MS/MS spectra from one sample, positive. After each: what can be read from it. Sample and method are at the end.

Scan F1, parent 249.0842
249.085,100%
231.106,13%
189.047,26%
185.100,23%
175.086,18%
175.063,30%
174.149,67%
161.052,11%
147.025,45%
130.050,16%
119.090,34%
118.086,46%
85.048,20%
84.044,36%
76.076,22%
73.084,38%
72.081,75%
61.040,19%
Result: Ion formula C10H14N2NaO4+; adduct and structure open. Another ion of the same compound would help confirm this. Observed at 27 s.

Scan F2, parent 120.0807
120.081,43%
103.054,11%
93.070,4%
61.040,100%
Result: Ion formula C8H10N+; adduct and structure open. Some main peaks are unassigned, so the spectrum may be mixed. Observed at 28 s.

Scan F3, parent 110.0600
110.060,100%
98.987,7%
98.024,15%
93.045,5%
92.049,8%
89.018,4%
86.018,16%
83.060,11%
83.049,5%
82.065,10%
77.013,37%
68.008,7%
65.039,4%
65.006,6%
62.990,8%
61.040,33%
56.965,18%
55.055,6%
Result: Ion formula probably C6H8NO+. Observed at 26 s.

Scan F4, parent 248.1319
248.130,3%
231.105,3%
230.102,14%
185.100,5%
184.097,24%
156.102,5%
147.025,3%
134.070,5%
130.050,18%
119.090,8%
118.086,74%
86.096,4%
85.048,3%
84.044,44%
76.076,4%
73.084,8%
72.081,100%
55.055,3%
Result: [M+H]+ of C10H18N2O5; best candidate, uncertain: gamma-glutamylvaline, CC(C)C(NC(=O)CCC(N)C(=O)O)C(=O)O. Class: Carboxylic acids and derivatives. What was isolated is the M+1 isotope of that ion. (p = 0.65). Observed at 27 s.

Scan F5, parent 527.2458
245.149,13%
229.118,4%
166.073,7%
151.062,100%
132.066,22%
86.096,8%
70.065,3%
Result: Small ions: 132.066 C5H10NO3+, 86.096 C5H12N+. Observed at 28 s.

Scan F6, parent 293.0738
293.074,61% (C11H14N2NaO6+ precursor)
276.144,8%
258.133,5%
230.138,6%
204.102,10%
180.088,6%
161.071,33% (C9H9N2O+)
161.032,100% (C6H6N2NaO2+)
147.044,6% (C9H7O2+)
128.071,5% (C6H10NO2+)
114.066,6%
86.096,3%
85.029,4%
84.081,4% (C5H10N+)
76.076,16% (C3H10NO+)
72.081,6% (C4H10N+)
Result: Ion formula probably C11H14N2NaO6+. (p = 0.51). Observed at 25 s.

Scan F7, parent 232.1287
215.103,28% (C9H15N2O4+)
197.092,9% (C9H13N2O3+)
187.108,8% (C8H15N2O3+)
173.092,55% (C7H13N2O3+)
167.081,8% (C8H11N2O2+)
144.091,9%
142.123,8% (C8H16NO+)
129.102,8% (C6H13N2O+)
128.071,80% (C6H10NO2+)
127.087,42% (C6H11N2O+)
126.091,59% (C7H12NO+)
118.086,16% (C5H12NO2+)
114.066,10% (C4H8N3O+)
100.076,7% (C5H10NO+)
85.028,18% (C4H5O2+)
84.081,100% (C5H10N+)
72.081,13% (C4H10N+)
70.065,22% (C4H8N+)
Result: [M+H]+ of C9H17N3O4; best candidate, uncertain: N-acetylhomocitrulline, CC(=O)NC(CCCCNC(N)=O)C(=O)O. Class: Carboxylic acids and derivatives. (p = 0.59). Observed at 27 s.
Structure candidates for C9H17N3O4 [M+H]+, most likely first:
- N-acetylhomocitrulline, CC(=O)NC(CCCCNC(N)=O)C(=O)O (0.59)
- 6-acetamido-2-(carbamoylamino)hexanoic acid, CC(=O)NCCCCC(NC(N)=O)C(=O)O (0.05)
- something else (0.36)

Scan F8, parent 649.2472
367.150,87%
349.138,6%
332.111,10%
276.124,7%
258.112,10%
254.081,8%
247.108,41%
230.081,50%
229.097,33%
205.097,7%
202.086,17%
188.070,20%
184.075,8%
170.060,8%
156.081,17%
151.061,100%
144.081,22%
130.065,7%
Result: Small ions: 156.081 C11H10N+, 151.061 C6H7N4O+, 144.081 C10H10N+, 130.065 C9H8N+. Observed at 28 s.

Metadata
Organism or sample type: Homo sapiens
Acquired on: Q Exactive
Preparation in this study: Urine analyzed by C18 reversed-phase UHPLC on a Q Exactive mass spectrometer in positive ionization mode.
Material: urine
Method: C18 RP-UHPLC positive mode, Q Exactive
Clinical group: healthy
Project: SEED Grants - - Urine
Keywords: GNPS, Urine, SEED Grants, Metabolomics
Repository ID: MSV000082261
